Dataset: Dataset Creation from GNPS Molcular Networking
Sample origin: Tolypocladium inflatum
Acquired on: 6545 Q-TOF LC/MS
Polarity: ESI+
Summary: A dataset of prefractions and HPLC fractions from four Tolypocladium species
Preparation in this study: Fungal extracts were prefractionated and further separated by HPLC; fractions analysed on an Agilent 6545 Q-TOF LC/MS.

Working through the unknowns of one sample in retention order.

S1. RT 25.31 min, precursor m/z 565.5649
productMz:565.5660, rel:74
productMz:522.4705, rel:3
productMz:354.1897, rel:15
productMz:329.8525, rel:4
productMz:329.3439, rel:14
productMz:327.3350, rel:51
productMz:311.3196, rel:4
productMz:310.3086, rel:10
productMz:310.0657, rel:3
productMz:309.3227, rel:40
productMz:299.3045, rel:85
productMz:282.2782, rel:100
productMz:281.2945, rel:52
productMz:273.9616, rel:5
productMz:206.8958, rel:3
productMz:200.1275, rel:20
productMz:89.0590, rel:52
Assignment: Tentatively N-[2-(hexadecanoylamino)ethyl]octadecanamide, CCCCCCCCCCCCCCCCCC(=O)NCCNC(=O)CCCCCCCCCCCCCCC or a related isomer (C36H72N2O2, [M+H]+). Estimated probability 0.69.
Peaks: 281.2945 = C18H37N2+ | 282.2782 = C18H36NO+ | 299.3045 = C18H39N2O+ | 310.3086 = C20H40NO+ | 327.3350 = C20H43N2O+ | 565.5660 = precursor
Structure candidates for C36H72N2O2 [M+H]+, most likely first: 0.69 N-[2-(hexadecanoylamino)ethyl]octadecanamide, CCCCCCCCCCCCCCCCCC(=O)NCCNC(=O)CCCCCCCCCCCCCCC | 0.31 not listed

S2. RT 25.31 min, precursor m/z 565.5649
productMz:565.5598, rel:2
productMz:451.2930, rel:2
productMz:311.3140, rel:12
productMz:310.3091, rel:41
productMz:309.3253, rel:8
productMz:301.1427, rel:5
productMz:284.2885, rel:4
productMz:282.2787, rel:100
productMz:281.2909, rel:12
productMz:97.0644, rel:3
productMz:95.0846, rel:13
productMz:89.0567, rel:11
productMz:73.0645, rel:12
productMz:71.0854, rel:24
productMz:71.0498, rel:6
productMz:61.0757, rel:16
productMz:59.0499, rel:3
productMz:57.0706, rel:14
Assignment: Likely formula C36H72N2O2 ([M+H]+, ion C36H73N2O2+). Estimated probability 0.74.
Peaks: 57.0706 = C4H9+ | 61.0757 = C2H9N2+ | 71.0498 = C4H7O+ | 71.0854 = C5H11+ | 73.0645 = C4H9O+ | 95.0846 = C7H11+ | 282.2787 = C18H36NO+ | 309.3253 = C20H41N2+ | 310.3091 = C20H40NO+ | 565.5598 = precursor
Structure candidates for C36H72N2O2 [M+H]+, most likely first: 0.30 N-[2-(hexadecanoylamino)ethyl]octadecanamide, CCCCCCCCCCCCCCCCCC(=O)NCCNC(=O)CCCCCCCCCCCCCCC | 0.03 N-[4-(hexadecanoylamino)butyl]hexadecanamide, CCCCCCCCCCCCCCCC(=O)NCCCCNC(=O)CCCCCCCCCCCCCCC | 0.67 not listed

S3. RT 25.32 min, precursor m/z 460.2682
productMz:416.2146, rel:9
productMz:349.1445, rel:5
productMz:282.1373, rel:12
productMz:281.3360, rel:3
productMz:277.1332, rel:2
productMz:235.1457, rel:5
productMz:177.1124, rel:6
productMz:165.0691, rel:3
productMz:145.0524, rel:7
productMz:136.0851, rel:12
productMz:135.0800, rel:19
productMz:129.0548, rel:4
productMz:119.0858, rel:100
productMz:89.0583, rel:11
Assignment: Best ion formula, uncertain: C26H38NO6+. A better scan would help confirm this. Estimated probability 0.78.
Peaks: 119.0858 = C9H11+ | 135.0800 = C9H11O+

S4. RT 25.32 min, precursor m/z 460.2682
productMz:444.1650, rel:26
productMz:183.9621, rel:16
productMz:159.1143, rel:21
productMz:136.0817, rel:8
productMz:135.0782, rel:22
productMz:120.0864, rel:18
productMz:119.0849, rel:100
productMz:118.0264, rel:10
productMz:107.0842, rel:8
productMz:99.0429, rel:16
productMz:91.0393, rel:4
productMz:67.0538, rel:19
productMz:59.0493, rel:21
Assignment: Best ion formula, uncertain: C26H38NO6+. Estimated probability 0.79.
Peaks: 59.0493 = C3H7O+ | 67.0538 = C5H7+ | 119.0849 = C9H11+

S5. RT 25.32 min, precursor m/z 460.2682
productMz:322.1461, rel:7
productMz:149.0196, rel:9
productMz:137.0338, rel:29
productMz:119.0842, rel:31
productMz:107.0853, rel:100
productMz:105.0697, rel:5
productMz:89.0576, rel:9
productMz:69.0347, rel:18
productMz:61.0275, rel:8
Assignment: Best ion formula, uncertain: C26H38NO6+. Estimated probability 0.61.
Peaks: 61.0275 = C2H5O2+ | 105.0697 = C8H9+ | 107.0853 = C8H11+

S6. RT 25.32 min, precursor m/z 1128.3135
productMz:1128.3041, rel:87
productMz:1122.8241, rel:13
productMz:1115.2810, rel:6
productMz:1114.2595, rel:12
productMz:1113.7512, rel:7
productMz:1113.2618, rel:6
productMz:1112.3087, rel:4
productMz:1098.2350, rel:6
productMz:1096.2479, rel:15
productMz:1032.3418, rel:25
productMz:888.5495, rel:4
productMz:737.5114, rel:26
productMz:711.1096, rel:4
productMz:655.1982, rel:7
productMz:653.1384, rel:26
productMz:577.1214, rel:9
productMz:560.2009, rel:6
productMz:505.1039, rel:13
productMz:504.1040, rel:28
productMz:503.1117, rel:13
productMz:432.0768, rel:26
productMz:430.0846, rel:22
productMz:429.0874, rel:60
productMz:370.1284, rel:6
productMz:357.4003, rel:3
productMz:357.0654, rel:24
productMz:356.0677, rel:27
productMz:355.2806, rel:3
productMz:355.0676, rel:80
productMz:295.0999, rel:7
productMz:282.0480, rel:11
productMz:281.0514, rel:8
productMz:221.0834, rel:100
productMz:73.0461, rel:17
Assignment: Reads as siloxane background ion. A better scan would help confirm this. Estimated probability 0.93.

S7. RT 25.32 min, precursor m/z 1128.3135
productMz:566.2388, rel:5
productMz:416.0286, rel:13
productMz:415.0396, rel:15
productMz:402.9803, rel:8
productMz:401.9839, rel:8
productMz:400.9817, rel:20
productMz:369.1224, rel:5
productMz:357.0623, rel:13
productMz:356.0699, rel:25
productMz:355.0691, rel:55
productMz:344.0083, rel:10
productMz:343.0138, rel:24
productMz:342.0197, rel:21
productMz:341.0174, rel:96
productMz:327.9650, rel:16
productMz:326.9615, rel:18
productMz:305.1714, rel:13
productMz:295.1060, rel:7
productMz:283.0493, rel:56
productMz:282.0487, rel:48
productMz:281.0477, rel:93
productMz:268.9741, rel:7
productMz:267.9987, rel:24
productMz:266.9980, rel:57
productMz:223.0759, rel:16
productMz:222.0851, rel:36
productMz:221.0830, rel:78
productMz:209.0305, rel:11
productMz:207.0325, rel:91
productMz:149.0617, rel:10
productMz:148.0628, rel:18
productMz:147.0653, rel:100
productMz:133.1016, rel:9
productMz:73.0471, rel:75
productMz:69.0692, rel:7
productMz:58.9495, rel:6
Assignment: Fragments with one fitting formula: 133.1016 C10H13+, 69.0692 C5H9+. No confident formula. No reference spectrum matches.

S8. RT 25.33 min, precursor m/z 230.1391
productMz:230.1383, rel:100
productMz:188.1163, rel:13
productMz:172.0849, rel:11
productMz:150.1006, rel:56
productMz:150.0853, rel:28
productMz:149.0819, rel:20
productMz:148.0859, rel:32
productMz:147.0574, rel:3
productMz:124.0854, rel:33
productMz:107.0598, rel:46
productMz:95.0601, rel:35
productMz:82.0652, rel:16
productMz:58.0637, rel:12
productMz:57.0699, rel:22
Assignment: Best ion formula, uncertain: C12H16N5+. This spectrum alone may not be enough to confirm it. Estimated probability 0.78.
Peaks: 57.0699 = C4H9+ | 82.0652 = C5H8N+ | 95.0601 = C5H7N2+ | 107.0598 = C6H7N2+ | 148.0859 = C8H10N3+ | 149.0819 = C7H9N4+ | 230.1383 = precursor

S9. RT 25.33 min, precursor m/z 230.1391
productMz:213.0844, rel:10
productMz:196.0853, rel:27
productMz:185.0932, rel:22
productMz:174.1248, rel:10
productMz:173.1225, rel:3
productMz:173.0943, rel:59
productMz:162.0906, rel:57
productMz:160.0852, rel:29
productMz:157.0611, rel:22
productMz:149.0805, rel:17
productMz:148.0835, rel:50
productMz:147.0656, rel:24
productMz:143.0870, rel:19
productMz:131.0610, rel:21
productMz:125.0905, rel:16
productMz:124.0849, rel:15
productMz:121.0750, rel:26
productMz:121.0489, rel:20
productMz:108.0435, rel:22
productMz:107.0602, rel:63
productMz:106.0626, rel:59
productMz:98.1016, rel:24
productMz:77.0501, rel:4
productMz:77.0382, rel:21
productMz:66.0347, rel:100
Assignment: Best ion formula, uncertain: C12H16N5+. This spectrum alone may not be enough to confirm it. Estimated probability 0.82.
Peaks: 66.0347 = C4H4N+ | 77.0382 = C6H5+ | 107.0602 = C6H7N2+ | 108.0435 = C4H4N4+• | 121.0750 = C7H9N2+ | 131.0610 = C8H7N2+ | 147.0656 = C7H7N4+ | 162.0906 = C8H10N4+• | 173.0943 = C10H11N3+•

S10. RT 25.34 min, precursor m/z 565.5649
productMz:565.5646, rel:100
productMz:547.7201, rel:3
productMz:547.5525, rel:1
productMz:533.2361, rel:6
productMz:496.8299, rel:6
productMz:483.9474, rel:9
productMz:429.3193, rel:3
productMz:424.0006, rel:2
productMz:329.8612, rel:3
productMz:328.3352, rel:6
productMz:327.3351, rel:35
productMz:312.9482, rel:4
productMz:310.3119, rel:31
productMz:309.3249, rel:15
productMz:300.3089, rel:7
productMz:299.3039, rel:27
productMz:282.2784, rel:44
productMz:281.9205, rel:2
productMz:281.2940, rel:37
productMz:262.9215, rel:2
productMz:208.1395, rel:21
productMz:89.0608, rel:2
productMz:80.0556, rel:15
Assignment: Tentatively N-[2-(hexadecanoylamino)ethyl]octadecanamide, CCCCCCCCCCCCCCCCCC(=O)NCCNC(=O)CCCCCCCCCCCCCCC or a related isomer (C36H72N2O2, [M+H]+). Estimated probability 0.70.
Peaks: 281.2940 = C18H37N2+ | 282.2784 = C18H36NO+ | 299.3039 = C18H39N2O+ | 309.3249 = C20H41N2+ | 310.3119 = C20H40NO+ | 327.3351 = C20H43N2O+ | 565.5646 = precursor
Structure candidates for C36H72N2O2 [M+H]+, most likely first: 0.70 N-[2-(hexadecanoylamino)ethyl]octadecanamide, CCCCCCCCCCCCCCCCCC(=O)NCCNC(=O)CCCCCCCCCCCCCCC | 0.30 not listed

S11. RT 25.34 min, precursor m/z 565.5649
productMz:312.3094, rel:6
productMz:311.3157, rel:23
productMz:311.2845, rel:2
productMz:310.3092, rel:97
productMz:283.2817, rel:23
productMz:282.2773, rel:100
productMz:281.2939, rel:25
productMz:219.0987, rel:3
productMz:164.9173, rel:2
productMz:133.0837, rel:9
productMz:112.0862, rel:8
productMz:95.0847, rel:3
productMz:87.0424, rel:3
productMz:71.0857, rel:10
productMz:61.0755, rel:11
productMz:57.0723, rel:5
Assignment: Likely N-[2-(hexadecanoylamino)ethyl]octadecanamide, CCCCCCCCCCCCCCCCCC(=O)NCCNC(=O)CCCCCCCCCCCCCCC or a close isomer (C36H72N2O2, [M+H]+). Estimated probability 0.70.
Peaks: 61.0755 = C2H9N2+ | 71.0857 = C5H11+ | 281.2939 = C18H37N2+ | 282.2773 = C18H36NO+ | 310.3092 = C20H40NO+
Structure candidates for C36H72N2O2 [M+H]+, most likely first: 0.70 N-[2-(hexadecanoylamino)ethyl]octadecanamide, CCCCCCCCCCCCCCCCCC(=O)NCCNC(=O)CCCCCCCCCCCCCCC | 0.30 not listed

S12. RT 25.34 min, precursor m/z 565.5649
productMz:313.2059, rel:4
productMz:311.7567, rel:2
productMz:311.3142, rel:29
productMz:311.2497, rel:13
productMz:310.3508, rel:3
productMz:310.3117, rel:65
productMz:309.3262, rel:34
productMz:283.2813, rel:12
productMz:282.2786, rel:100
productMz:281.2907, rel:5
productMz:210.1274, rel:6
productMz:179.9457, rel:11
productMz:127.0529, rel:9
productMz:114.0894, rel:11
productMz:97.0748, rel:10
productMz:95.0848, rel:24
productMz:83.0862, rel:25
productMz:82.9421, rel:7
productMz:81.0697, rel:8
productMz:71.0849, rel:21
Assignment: Likely formula C36H72N2O2 ([M+H]+, ion C36H73N2O2+). Estimated probability 0.74.
Peaks: 71.0849 = C5H11+ | 81.0697 = C6H9+ | 83.0862 = C6H11+ | 95.0848 = C7H11+ | 282.2786 = C18H36NO+ | 309.3262 = C20H41N2+ | 310.3117 = C20H40NO+
Structure candidates for C36H72N2O2 [M+H]+, most likely first: 0.38 N-[2-(hexadecanoylamino)ethyl]octadecanamide, CCCCCCCCCCCCCCCCCC(=O)NCCNC(=O)CCCCCCCCCCCCCCC | 0.03 N-[4-(hexadecanoylamino)butyl]hexadecanamide, CCCCCCCCCCCCCCCC(=O)NCCCCNC(=O)CCCCCCCCCCCCCCC | 0.59 not listed

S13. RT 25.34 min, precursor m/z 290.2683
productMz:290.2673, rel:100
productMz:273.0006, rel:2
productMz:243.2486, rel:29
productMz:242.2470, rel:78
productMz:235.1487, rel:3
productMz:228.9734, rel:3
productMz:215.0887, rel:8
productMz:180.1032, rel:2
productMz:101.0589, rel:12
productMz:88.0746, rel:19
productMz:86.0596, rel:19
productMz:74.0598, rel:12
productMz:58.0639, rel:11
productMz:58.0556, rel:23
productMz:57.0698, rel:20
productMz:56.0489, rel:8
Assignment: Likely formula C16H35NO3 ([M+H]+, ion C16H36NO3+). Estimated probability 0.71.
Peaks: 56.0489 = C3H6N+ | 57.0698 = C4H9+ | 74.0598 = C3H8NO+ | 86.0596 = C4H8NO+ | 88.0746 = C4H10NO+ | 101.0589 = C5H9O2+ | 242.2470 = C15H32NO+ | 290.2673 = precursor
Structure candidates for C16H32O3 [M+NH4]+, most likely first: 0.10 16-hydroxypalmitic acid, O=C(O)CCCCCCCCCCCCCCCO | 0.90 not listed

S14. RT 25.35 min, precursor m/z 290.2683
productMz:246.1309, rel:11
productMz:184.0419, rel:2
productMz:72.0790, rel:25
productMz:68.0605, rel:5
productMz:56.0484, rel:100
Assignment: Ion formula C16H36NO3+; adduct and structure open. A better scan would help confirm this. Estimated probability 0.97.
Peaks: 56.0484 = C3H6N+

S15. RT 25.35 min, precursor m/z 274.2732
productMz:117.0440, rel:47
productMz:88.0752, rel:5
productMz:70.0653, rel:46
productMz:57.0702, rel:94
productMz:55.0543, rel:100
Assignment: Tentatively Lauryldiethanolamine, CCCCCCCCCCCCN(CCO)CCO or a related isomer (C16H35NO2, [M+H]+). Estimated probability 0.64.
Peaks: 55.0543 = C4H7+ | 57.0702 = C4H9+ | 70.0653 = C4H8N+ | 88.0752 = C4H10NO+
Structure candidates for C16H35NO2 [M+H]+, most likely first: 0.32 Lauryldiethanolamine, CCCCCCCCCCCCN(CCO)CCO | 0.68 not listed
